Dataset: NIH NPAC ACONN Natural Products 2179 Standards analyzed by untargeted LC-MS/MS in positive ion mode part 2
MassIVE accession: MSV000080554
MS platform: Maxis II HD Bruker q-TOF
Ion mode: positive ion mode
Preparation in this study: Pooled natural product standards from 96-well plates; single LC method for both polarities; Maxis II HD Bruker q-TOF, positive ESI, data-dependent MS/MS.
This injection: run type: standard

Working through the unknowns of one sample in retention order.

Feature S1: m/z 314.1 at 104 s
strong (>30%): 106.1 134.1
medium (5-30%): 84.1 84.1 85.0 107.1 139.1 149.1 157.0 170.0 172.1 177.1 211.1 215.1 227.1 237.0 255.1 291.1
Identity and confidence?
Ion formula probably C14H20NO7+. Estimated probability 0.65.

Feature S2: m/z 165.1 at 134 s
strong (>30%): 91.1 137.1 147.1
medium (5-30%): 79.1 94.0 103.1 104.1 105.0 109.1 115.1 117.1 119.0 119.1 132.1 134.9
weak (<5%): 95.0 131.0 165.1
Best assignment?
Ion formula probably C10H13O2+. Estimated probability 0.80.

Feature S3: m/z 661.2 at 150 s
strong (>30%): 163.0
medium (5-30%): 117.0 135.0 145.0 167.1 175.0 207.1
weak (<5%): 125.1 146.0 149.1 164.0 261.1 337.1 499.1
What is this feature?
Ion formula probably C31H33O16+. Estimated probability 0.81.

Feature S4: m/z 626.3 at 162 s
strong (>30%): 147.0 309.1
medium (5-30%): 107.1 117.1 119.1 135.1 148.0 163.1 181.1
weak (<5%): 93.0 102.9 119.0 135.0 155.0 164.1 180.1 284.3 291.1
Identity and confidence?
[M+NH4]+ of C30H40O13; a weak lead is CC(C)CC(=O)OC1OC=C(COC2OC(CO)C(O)C(O)C2OC(=O)C=Cc2ccc(O)cc2)C2CCC(O)(CO)C12 or something close to it. Estimated probability 0.52.
Possible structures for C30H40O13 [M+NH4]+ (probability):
CC(C)CC(=O)OC1OC=C(COC2OC(CO)C(O)C(O)C2OC(=O)C=Cc2ccc(O)cc2)C2CCC(O)(CO)C12 0.31
CCC(C)C(=O)OC1OC=C(COC2OC(CO)C(O)C(O)C2OC(=O)C=Cc2ccc(O)cc2)C2CCC(O)(CO)C12 0.13
none of these 0.56

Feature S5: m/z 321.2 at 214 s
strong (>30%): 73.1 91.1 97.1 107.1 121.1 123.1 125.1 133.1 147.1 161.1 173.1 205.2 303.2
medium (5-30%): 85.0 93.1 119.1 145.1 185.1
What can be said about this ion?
Ion formula probably C20H33O3+. Estimated probability 0.85.

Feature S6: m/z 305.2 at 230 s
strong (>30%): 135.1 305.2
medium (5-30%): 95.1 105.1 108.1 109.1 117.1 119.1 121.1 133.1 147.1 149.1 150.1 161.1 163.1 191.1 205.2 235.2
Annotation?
Ion formula probably C20H33O2+. Estimated probability 0.83.

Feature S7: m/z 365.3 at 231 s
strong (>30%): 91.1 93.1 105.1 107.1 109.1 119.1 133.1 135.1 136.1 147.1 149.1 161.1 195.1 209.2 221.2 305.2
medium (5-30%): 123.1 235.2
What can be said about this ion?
Ion formula probably C22H37O4+. Estimated probability 0.57.

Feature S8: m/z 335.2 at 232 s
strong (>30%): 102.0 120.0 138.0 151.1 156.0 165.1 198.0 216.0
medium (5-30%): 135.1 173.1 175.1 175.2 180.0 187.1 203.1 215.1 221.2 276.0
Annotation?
Ion formula probably C20H31O4+. A better scan would help confirm this.
